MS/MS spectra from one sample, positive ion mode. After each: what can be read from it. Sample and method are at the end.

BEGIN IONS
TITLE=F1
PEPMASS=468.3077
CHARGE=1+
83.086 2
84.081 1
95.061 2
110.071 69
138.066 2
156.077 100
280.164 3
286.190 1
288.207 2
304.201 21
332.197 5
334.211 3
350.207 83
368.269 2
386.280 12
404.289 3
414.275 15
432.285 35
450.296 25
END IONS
Ion C24H42N3O6+, likely [M+H]+ of C24H41N3O6; structure open. Eluted at 4.8 min.
Fragment ions: m/z 110.071 C5H8N3+; m/z 156.077 C6H10N3O2+; m/z 304.201 C17H26N3O2+; m/z 350.207 C18H28N3O4+; m/z 386.280 C23H36N3O2+ (CH6O4 lost); m/z 414.275 C24H36N3O3+ (3 H2O lost); m/z 432.285 C24H38N3O4+ (2 H2O lost); m/z 450.296 C24H40N3O5+ (H2O lost)

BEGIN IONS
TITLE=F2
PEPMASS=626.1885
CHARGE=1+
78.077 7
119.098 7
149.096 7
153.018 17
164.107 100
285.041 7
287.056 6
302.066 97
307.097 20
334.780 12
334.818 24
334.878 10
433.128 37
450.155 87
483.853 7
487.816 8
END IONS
Ranked ion formulas (unconfirmed): C31H32NO13+ (score 0.24, explains 70%). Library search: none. Eluted at 5.0 min.

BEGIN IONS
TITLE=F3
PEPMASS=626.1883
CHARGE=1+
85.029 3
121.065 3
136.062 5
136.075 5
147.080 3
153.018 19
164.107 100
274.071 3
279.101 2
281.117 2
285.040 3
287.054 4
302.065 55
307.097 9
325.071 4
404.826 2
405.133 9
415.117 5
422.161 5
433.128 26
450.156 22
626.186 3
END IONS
Mass differences fit C6H8O6 to 450.156. Ranked ion formulas (unconfirmed): C31H32NO13+ (score 0.38, explains 93%). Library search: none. Eluted at 5.1 min.

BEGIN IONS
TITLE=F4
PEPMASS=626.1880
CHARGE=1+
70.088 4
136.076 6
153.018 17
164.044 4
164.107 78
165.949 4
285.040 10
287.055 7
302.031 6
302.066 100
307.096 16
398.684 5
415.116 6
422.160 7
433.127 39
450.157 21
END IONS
Mass differences fit C6H8O6 to 450.157. By mass alone: 136.076 C8H10NO+. Ranked ion formulas (unconfirmed): C31H32NO13+ (score 0.45, explains 83%). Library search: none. Eluted at 4.9 min.

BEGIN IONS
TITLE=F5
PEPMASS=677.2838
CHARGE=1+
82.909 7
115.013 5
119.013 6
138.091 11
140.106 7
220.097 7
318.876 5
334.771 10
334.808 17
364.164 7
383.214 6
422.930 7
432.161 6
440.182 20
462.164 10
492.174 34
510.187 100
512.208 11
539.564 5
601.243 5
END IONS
Ion C35H41N4O10+, likely [M+H]+ of C35H40N4O10; structure open. A better scan would help confirm this. Eluted at 5.1 min.
Fragment ions: m/z 115.013 C3H3N2O3+; m/z 138.091 C8H12NO+; m/z 140.106 C8H14NO+; m/z 220.097 C12H14NO3+; m/z 364.164 C21H22N3O3+; m/z 432.161 C17H26N3O10+; m/z 440.182 C23H26N3O6+; m/z 510.187 C26H28N3O8+; m/z 512.208 C31H30NO6+

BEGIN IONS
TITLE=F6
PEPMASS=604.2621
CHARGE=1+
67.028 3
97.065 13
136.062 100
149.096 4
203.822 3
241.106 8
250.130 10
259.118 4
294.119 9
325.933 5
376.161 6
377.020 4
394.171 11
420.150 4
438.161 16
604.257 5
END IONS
By mass alone: 97.065 C6H9O+. Ranked ion formulas (unconfirmed): C31H39N3NaO8+ (score 0.12, explains 84%). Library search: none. Eluted at 5.0 min.

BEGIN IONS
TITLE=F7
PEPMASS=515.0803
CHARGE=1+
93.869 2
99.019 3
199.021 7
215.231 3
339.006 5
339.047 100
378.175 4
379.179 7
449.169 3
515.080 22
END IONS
Tentatively COc1cc(-c2oc3cc(O)cc(O)c3c(=O)c2OC2OC(C(=O)O)C(O)C(O)C2O)ccc1O or a related isomer (C22H20O13, [M+Na]+). Eluted at 4.9 min.
Fragment ions: m/z 199.021 C6H8NaO6+; m/z 339.047 C16H12NaO7+; m/z 515.080 precursor

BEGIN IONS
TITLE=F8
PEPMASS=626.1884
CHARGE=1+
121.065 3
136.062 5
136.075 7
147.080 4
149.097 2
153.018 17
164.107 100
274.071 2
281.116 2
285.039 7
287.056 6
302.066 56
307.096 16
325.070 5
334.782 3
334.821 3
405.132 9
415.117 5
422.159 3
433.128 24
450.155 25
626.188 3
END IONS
Mass differences fit C6H8O6 to 450.155. Ranked ion formulas (unconfirmed): C31H32NO13+ (score 0.24, explains 91%). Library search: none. Eluted at 5.1 min.

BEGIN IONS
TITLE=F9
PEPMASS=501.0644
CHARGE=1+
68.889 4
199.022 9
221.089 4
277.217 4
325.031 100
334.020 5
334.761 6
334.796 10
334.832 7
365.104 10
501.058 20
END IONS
Ion formula C21H18NaO13+; adduct and structure open. A better scan would help confirm this. Eluted at 4.9 min.
Fragment ions: m/z 199.022 C6H8NaO6+; m/z 325.031 C15H10NaO7+

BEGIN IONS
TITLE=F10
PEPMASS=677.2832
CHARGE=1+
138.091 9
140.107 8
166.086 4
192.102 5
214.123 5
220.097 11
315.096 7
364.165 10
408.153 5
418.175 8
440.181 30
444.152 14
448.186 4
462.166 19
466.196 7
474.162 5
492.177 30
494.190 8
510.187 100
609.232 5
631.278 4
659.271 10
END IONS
Ion C35H41N4O10+, likely [M+H]+ of C35H40N4O10; structure open. Likely class: Tetrapyrroles and derivatives. A better scan would help confirm this. Eluted at 5.1 min.
Fragment ions: m/z 138.091 C8H12NO+; m/z 140.107 C8H14NO+; m/z 192.102 C11H14NO2+; m/z 214.123 C14H16NO+; m/z 220.097 C12H14NO3+; m/z 315.096 C16H15N2O5+; m/z 364.165 C21H22N3O3+; m/z 418.175 C24H24N3O4+; m/z 440.181 C23H26N3O6+; m/z 444.152 C22H24N2O8+•; m/z 448.186 C25H26N3O5+; m/z 462.166 C25H24N3O6+; m/z 466.196 C25H28N3O6+; m/z 492.177 C26H26N3O7+; m/z 510.187 C26H28N3O8+; m/z 631.278 C34H39N4O8+ (CH2O2 lost); m/z 659.271 C35H39N4O9+ (H2O lost)

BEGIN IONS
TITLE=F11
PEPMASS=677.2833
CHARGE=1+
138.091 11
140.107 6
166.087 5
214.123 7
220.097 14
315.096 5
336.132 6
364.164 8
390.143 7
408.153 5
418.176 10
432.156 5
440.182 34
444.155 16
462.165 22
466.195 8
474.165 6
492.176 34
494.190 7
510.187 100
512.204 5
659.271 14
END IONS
Ion C35H41N4O10+, likely [M+H]+ of C35H40N4O10; structure open. Likely class: Tetrapyrroles and derivatives. A better scan would help confirm this. Eluted at 5.0 min.
Fragment ions: m/z 138.091 C8H12NO+; m/z 140.107 C8H14NO+; m/z 166.087 C9H12NO2+; m/z 214.123 C14H16NO+; m/z 220.097 C12H14NO3+; m/z 315.096 C16H15N2O5+; m/z 418.176 C24H24N3O4+; m/z 432.156 C24H22N3O5+; m/z 440.182 C23H26N3O6+; m/z 444.155 C25H22N3O5+; m/z 462.165 C25H24N3O6+; m/z 474.165 C26H24N3O6+; m/z 492.176 C26H26N3O7+; m/z 510.187 C26H28N3O8+; m/z 512.204 C26H30N3O8+; m/z 659.271 C35H39N4O9+ (H2O lost)

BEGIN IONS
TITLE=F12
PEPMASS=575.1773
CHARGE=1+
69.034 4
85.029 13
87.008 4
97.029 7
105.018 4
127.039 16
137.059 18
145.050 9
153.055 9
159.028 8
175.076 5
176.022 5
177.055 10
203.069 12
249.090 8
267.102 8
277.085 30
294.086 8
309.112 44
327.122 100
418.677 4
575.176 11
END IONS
Ion formula probably C28H31O13+. Eluted at 5.1 min.
Fragment ions: m/z 69.034 C4H5O+; m/z 85.029 C4H5O2+; m/z 97.029 C5H5O2+; m/z 105.018 C3H5O4+; m/z 127.039 C6H7O3+; m/z 137.059 C8H9O2+; m/z 145.050 C6H9O4+; m/z 153.055 C8H9O3+; m/z 159.028 C6H7O5+; m/z 175.076 C11H11O2+; m/z 177.055 C10H9O3+; m/z 249.090 C17H13O2+; m/z 267.102 C17H15O3+; m/z 277.085 C18H13O3+; m/z 309.112 C19H17O4+; m/z 327.122 C19H19O5+; m/z 575.176 precursor

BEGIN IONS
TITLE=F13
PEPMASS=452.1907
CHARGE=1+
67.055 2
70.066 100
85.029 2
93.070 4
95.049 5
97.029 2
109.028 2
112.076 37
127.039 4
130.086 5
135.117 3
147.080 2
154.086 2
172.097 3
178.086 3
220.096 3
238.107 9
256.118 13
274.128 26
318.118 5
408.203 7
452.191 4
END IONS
Ranked ion formulas (unconfirmed): C22H30NO9+ (score 0.69, explains 100%). Under C22H30NO9+: main product ions: 408.203 C21H30NO7+, 318.118 C13H20NO8+, 274.128 C12H20NO6+, 256.118 C12H18NO5+, 238.107 C12H16NO4+, 95.049 C6H7O+. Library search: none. Eluted at 4.8 min.

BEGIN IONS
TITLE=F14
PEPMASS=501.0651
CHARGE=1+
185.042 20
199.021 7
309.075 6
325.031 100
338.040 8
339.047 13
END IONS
Likely Quercetin-3-O-glucuronide, O=C(O)C1OC(Oc2c(-c3ccc(O)c(O)c3)oc3cc(O)cc(O)c3c2=O)C(O)C(O)C1O or a close isomer (C21H18O13, [M+Na]+). Likely class: Flavonoids. Eluted at 4.8 min.
Ranked candidates for C21H18O13 [M+Na]+: Quercetin-3-O-glucuronide, O=C(O)C1OC(Oc2c(-c3ccc(O)c(O)c3)oc3cc(O)cc(O)c3c2=O)C(O)C(O)C1O 73%; not listed 27%
Fragment ions: m/z 185.042 C6H10NaO5+; m/z 199.021 C6H8NaO6+; m/z 325.031 C15H10NaO7+; m/z 339.047 C16H12NaO7+

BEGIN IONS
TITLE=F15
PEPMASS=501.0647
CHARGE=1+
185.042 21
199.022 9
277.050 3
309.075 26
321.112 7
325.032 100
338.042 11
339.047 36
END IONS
Likely Quercetin-3-O-glucuronide, O=C(O)C1OC(Oc2c(-c3ccc(O)c(O)c3)oc3cc(O)cc(O)c3c2=O)C(O)C(O)C1O or a close isomer (C21H18O13, [M+Na]+). Likely class: Flavonoids. Eluted at 4.8 min.
Ranked candidates for C21H18O13 [M+Na]+: Quercetin-3-O-glucuronide, O=C(O)C1OC(Oc2c(-c3ccc(O)c(O)c3)oc3cc(O)cc(O)c3c2=O)C(O)C(O)C1O 71%; not listed 29%
Fragment ions: m/z 185.042 C6H10NaO5+; m/z 199.022 C6H8NaO6+; m/z 325.032 C15H10NaO7+; m/z 339.047 C16H12NaO7+

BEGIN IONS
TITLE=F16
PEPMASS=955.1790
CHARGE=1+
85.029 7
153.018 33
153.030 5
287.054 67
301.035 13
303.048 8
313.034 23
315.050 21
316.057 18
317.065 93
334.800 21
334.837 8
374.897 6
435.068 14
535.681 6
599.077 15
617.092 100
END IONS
By mass alone: 153.030 C6H5N2O3+, 85.029 C4H5O2+. No formula scored well. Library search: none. Eluted at 5.0 min.

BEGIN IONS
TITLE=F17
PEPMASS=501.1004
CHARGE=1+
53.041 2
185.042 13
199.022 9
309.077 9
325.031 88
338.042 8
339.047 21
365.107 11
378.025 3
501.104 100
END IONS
Tentatively Isorhamnetin-3-O-glucoside, COc1cc(-c2oc3cc(O)cc(O)c3c(=O)c2OC2OC(CO)C(O)C(O)C2O)ccc1O or a related isomer (C22H22O12, [M+Na]+). Eluted at 4.8 min.
Ranked candidates for C22H22O12 [M+Na]+: Rhamnetin 3-galactoside, COc1cc(O)c2c(=O)c(OC3OC(CO)C(O)C(O)C3O)c(-c3ccc(O)c(O)c3)oc2c1 5%; Isorhamnetin-3-O-glucoside, COc1cc(-c2oc3cc(O)cc(O)c3c(=O)c2OC2OC(CO)C(O)C(O)C2O)ccc1O 4%; Nepitrin, COc1c(OC2OC(CO)C(O)C(O)C2O)cc2oc(-c3ccc(O)c(O)c3)cc(=O)c2c1O 4%; not listed 87%
Fragment ions: m/z 185.042 C6H10NaO5+; m/z 199.022 C6H8NaO6+; m/z 309.077 C18H13O5+; m/z 325.031 C15H10NaO7+; m/z 339.047 C16H12NaO7+; m/z 501.104 precursor

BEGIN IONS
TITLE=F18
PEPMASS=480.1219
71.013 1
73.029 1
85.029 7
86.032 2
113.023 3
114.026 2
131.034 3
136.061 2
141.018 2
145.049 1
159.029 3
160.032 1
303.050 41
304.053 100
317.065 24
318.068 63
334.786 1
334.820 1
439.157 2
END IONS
Ion formula probably C22H23O12+. What was isolated is the M+1 isotope of that ion. Eluted at 4.8 min.

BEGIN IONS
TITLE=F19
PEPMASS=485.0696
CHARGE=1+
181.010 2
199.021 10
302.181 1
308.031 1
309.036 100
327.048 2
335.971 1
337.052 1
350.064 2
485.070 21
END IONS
Tentatively Kaempferol 3-glucuronide, O=C(O)C1OC(Oc2c(-c3ccc(O)cc3)oc3cc(O)cc(O)c3c2=O)C(O)C(O)C1O or a related isomer (C21H18O12, [M+Na]+). Likely class: Flavonoids. Eluted at 4.8 min.
Fragment ions: m/z 199.021 C6H8NaO6+; m/z 309.036 C15H10NaO6+; m/z 485.070 precursor

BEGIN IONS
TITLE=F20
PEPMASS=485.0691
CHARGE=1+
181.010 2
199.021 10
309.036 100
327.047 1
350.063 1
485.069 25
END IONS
Tentatively Kaempferol 3-glucuronide, O=C(O)C1OC(Oc2c(-c3ccc(O)cc3)oc3cc(O)cc(O)c3c2=O)C(O)C(O)C1O or a related isomer (C21H18O12, [M+Na]+). Likely class: Flavonoids. Eluted at 4.8 min.
Fragment ions: m/z 199.021 C6H8NaO6+; m/z 309.036 C15H10NaO6+; m/z 485.069 precursor

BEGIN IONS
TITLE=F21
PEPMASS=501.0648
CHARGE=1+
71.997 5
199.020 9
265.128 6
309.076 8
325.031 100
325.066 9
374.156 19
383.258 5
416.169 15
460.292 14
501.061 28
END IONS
Ion formula C21H18NaO13+; adduct and structure open. A better scan would help confirm this. Eluted at 4.9 min.
Fragment ions: m/z 309.076 C18H13O5+; m/z 325.031 C15H10NaO7+; m/z 501.061 precursor

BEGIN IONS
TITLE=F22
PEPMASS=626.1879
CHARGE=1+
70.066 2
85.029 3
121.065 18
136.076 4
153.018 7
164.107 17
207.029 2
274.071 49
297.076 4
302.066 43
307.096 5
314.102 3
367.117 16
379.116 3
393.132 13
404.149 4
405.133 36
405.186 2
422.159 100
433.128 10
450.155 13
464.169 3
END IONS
Mass differences fit C6H8O6 to 450.155. Ranked ion formulas (unconfirmed): C31H32NO13+ (score 0.53, explains 98%). Under C31H32NO13+: main product ions: 450.155 C25H24NO7+, 433.128 C25H21O7+, 422.159 C24H24NO6+, 405.133 C24H21O6+, 404.149 C24H22NO5+, 393.132 C23H21O6+, 367.117 C21H19O6+, 307.096 C19H15O4+, 302.066 C15H12NO6+, 274.071 C14H12NO5+, 164.107 C10H14NO+, 153.018 C7H5O4+, 136.076 C8H10NO+, 121.065 C8H9O+. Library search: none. Eluted at 5.0 min.

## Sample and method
Organism: Anethum foeniculum
Instrument: Orbitrap Fusion
Sample: setting: botanical garden, adult live plants; material: flower
Title: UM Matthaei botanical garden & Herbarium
